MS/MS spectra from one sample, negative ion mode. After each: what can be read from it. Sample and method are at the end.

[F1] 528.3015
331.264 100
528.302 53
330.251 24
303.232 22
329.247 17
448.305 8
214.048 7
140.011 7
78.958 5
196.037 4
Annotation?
Ion formula probably C27H45NO7P-. What was isolated is the M+2 isotope of that ion. Eluted at 10.9 min. CE 35.

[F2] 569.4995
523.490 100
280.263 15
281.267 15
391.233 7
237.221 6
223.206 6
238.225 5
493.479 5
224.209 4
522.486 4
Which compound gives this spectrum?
Composition C34H66NO5-; not identified further. What was isolated is the M+1 isotope of that ion. Eluted at 11.0 min. CE 35.

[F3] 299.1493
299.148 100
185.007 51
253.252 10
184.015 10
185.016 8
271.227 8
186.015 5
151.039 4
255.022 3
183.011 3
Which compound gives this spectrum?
Ion formula probably C16H25O3S-. What was isolated is the M+2 isotope of that ion. The spectrum may be mixed. Eluted at 11.0 min. CE 35.

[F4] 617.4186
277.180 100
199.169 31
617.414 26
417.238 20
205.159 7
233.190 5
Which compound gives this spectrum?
Candidate ion formulas, none certain: C33H62O8P-, score 0.62; C35H57N2O7-, score 0.35. If right, neutral C33H63O8P, [M-H]-. Assuming C33H62O8P-: peaks explained: 417.238 C21H38O6P-, 277.180 C17H25O3-, 233.190 C16H25O-, 205.159 C14H21O-, 199.169 C12H23O2-. Eluted at 11.0 min. CE 35.

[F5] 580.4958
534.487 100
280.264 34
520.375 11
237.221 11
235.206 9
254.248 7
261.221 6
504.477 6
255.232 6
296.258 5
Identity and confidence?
Likely the lipid Cer 34:2;O2 (C34H65NO3, [M+HCOO]-). Eluted at 11.1 min. CE 35.
Assigned peaks: 235.206 = C16H27O-; 237.221 = C16H29O-; 254.248 = C16H32NO-; 255.232 = C16H31O2-; 261.221 = C18H29O-; 280.264 = C18H34NO-; 296.258 = C18H34NO2-; 504.477 = C33H62NO2- loss of C2H4O3; 534.487 = C34H64NO3- loss of CH2O2

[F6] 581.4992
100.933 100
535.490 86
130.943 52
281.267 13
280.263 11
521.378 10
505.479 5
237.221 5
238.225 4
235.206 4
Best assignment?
Composition C35H66NO5-; not identified further. What was isolated is the M+1 isotope of that ion. Eluted at 11.1 min. CE 35.

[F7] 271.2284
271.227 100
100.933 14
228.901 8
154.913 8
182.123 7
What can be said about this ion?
Ion formula probably C16H31O3-. Possibly formed in the source. Eluted at 11.2 min. CE 35.

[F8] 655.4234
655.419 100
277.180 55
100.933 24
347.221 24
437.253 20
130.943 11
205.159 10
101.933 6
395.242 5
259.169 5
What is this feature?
[M-H]- of C39H60O8; best candidate, uncertain: CC(C)(C)c1cc(CCC(=O)OCC(CO)(CO)COC(=O)CCc2cc(C(C)(C)C)c(O)c(C(C)(C)C)c2)cc(C(C)(C)C)c1O. Eluted at 11.2 min. CE 35.
Structure candidates for C39H60O8 [M-H]-, most likely first: 0.60 CC(C)(C)c1cc(CCC(=O)OCC(CO)(CO)COC(=O)CCc2cc(C(C)(C)C)c(O)c(C(C)(C)C)c2)cc(C(C)(C)C)c1O; 0.40 other
Assigned peaks: 205.159 = C14H21O-; 259.169 = C17H23O2-; 277.180 = C17H25O3-; 347.221 = C21H31O4-; 395.242 = C22H35O6-; 437.253 = C24H37O7-; 655.419 = precursor

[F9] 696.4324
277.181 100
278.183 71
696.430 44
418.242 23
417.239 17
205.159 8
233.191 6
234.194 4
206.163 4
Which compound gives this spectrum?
Composition C40H59N2O8-; not identified further. What was isolated is the M+1 isotope of that ion. Eluted at 11.2 min. CE 35.

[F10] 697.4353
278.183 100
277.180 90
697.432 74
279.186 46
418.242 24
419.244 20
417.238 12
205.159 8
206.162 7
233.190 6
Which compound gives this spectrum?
Ion formula probably C40H59N2O8-. What was isolated is the M+2 isotope of that ion. Eluted at 11.2 min. CE 35.

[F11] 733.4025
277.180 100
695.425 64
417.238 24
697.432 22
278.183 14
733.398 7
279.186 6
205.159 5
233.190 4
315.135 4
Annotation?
[M+Cl]- of C40H60N2O8; best candidate, uncertain: Antioxidant 697, CC(C)(C)c1cc(CCC(=O)OCCNC(=O)C(=O)NCCOC(=O)CCc2cc(C(C)(C)C)c(O)c(C(C)(C)C)c2)cc(C(C)(C)C)c1O. What was isolated is the M+2 isotope of that ion. Eluted at 11.2 min. CE 35.

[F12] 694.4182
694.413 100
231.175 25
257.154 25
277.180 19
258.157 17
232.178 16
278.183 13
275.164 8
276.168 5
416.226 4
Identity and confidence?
Ion C40H57N2O8-, likely [M-H]- of C40H58N2O8; structure open. What was isolated is the M+1 isotope of that ion. Eluted at 11.3 min. CE 35.

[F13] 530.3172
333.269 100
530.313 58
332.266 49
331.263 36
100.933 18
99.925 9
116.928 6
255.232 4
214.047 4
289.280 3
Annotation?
Likely the lipid LPE 22:4 (C27H48NO7P, [M-H]-). What was isolated is the M+2 isotope of that ion. Eluted at 11.3 min. CE 35.

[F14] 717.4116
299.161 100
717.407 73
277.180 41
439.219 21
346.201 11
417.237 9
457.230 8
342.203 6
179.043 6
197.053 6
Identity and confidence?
[M+Na-2H]- of C40H60N2O8; best candidate, uncertain: Antioxidant 697, CC(C)(C)c1cc(CCC(=O)OCCNC(=O)C(=O)NCCOC(=O)CCc2cc(C(C)(C)C)c(O)c(C(C)(C)C)c2)cc(C(C)(C)C)c1O. Another ion of the same compound would help confirm this. Eluted at 11.3 min. CE 35.
Assigned peaks: 179.043 = C6H8N2NaO3-; 197.053 = C6H10N2NaO4-; 277.180 = C17H25O3-; 299.161 = C17H24NaO3-; 342.203 = C19H29NNaO3-; 346.201 = C20H28NO4-; 717.407 = precursor

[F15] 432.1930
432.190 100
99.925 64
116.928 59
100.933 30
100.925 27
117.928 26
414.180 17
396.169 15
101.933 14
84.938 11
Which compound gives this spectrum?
Precursor loses H2O to 414.180, 2 H2O to 396.169. Eluted at 11.3 min. CE 35.

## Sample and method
Species: Homo sapiens
Instrument: Thermo Fusion Tribrid Orbitrap
Study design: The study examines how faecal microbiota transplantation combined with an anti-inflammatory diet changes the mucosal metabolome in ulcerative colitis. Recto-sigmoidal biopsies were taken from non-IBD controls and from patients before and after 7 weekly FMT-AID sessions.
Sample: material: colon biopsy; clinical group: ulcerative colitis; treatment: before FMT-AID; factor: Pre-FMT; sample source: Biopsy
Dataset: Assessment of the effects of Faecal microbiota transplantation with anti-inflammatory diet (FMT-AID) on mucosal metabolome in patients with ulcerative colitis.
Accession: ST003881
